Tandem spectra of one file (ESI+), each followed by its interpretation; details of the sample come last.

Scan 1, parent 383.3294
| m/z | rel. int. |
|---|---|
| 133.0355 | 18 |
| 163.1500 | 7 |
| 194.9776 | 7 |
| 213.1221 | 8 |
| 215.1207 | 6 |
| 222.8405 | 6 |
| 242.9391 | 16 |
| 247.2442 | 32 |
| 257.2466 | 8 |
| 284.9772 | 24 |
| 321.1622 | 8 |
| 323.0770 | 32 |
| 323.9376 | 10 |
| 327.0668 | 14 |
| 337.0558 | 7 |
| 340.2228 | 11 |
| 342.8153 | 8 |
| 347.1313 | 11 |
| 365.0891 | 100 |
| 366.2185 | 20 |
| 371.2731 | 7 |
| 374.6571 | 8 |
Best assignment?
Ion formula probably C27H43O+. This spectrum alone may not be enough to confirm it. Much of the strong signal is not assigned to this ion. RT = 158 s

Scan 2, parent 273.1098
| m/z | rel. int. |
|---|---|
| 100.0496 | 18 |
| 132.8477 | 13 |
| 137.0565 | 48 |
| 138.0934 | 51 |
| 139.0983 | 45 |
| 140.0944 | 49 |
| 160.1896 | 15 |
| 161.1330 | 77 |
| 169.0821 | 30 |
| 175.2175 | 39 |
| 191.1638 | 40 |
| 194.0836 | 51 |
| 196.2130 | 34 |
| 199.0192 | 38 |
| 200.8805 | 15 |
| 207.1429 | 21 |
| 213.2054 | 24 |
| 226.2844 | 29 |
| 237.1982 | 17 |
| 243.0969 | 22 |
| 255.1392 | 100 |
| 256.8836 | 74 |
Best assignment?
Ion formula probably C14H18NaO4+. This ion alone may not settle the call. Much of the strong signal is not assigned to this ion. RT = 208 s

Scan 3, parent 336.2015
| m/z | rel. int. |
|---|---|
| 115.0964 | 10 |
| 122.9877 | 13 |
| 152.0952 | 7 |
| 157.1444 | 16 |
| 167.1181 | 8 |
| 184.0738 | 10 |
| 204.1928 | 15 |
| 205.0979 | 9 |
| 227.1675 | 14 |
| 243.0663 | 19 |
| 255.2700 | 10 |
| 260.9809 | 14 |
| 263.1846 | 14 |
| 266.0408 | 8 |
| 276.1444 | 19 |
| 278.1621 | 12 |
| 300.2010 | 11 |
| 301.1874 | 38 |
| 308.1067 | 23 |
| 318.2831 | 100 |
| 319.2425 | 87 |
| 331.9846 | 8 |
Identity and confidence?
Low-mass fragments fit 167.1181 C9H15N2O+, 157.1444 C7H17N4+. RT = 263 s

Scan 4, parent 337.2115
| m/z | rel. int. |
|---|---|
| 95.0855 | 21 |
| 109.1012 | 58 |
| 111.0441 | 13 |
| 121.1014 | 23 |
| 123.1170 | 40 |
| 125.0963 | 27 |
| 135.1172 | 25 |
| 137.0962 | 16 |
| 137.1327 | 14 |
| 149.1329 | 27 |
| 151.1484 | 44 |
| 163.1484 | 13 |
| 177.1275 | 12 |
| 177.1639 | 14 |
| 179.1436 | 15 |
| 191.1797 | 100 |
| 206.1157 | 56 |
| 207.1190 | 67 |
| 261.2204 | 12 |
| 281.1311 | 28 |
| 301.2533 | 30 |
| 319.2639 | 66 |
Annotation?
Low-mass fragments fit 163.1484 C12H19+, 151.1484 C11H19+, 149.1329 C11H17+, 137.1327 C10H17+, 137.0962 C9H13O+, 135.1172 C10H15+, 125.0963 C8H13O+, 123.1170 C9H15+, 121.1014 C9H13+, 111.0441 C6H7O2+, 109.1012 C8H13+, 95.0855 C7H11+. RT = 869 s

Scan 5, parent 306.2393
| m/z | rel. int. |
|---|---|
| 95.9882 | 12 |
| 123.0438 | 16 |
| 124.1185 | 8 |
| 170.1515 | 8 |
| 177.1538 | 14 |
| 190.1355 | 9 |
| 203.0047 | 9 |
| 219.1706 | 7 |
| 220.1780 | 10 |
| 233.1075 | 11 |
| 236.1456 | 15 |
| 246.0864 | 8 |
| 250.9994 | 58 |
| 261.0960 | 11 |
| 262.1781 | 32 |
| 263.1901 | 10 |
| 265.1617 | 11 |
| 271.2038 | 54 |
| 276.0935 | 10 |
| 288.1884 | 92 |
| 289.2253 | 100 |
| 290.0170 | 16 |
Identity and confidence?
Losses from the precursor: H2O + NH3 to 271.2038. RT = 1128 s

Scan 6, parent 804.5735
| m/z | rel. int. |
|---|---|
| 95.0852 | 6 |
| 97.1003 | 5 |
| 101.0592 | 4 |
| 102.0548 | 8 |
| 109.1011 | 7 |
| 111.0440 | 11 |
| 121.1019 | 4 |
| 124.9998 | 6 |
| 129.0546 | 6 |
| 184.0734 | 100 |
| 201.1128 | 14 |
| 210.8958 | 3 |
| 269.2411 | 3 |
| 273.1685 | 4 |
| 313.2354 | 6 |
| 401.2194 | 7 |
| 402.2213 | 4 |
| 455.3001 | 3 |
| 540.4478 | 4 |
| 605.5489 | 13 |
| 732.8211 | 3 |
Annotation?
Likely formula C43H82NO10P ([M+H]+, ion C43H83NO10P+). Confidence 0.71. RT = 2154 s.
Assigned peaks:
  m/z 95.0852 C7H11+
  m/z 102.0548 C4H8NO2+
  m/z 109.1011 C8H13+
  m/z 111.0440 C6H7O2+
  m/z 124.9998 C2H6O4P+
  m/z 129.0546 C6H9O3+
  m/z 184.0734 C5H15NO4P+
  m/z 201.1128 C10H17O4+
  m/z 605.5489 C39H73O4+ loss of C4H10NO6P

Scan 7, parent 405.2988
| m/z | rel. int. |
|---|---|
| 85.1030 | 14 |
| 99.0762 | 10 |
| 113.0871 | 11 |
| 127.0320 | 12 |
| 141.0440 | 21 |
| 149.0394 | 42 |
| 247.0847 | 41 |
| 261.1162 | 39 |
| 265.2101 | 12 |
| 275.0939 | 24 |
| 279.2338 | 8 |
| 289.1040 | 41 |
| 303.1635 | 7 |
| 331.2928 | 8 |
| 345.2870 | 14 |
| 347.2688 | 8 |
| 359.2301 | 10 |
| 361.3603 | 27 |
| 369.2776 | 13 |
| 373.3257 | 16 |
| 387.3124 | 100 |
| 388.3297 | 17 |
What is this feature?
Ion formula probably C25H41O4+. A better scan would help confirm this. Much of the strong signal is not assigned to this ion. RT = 2208 s

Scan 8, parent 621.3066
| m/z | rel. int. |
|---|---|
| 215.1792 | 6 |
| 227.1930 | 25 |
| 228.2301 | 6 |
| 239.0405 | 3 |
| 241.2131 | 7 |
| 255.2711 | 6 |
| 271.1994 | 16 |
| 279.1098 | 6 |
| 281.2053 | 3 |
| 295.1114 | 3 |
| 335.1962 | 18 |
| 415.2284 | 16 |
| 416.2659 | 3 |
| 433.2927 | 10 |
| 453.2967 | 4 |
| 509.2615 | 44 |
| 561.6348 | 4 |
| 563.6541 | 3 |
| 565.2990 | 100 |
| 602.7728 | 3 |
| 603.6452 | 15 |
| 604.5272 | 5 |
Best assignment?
Ion formula C33H51O7P2+; adduct and structure open. A better scan would help confirm this. RT = 2651 s

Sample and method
Source: Homo sapiens
Acquired on: LTQ Orbitrap Velos
Sample: time: 12 hours; material: Calu-3 2B4 cells; method: lipidomics, positive mode; treatment: MERS-CoV delta16 mutant infection
Data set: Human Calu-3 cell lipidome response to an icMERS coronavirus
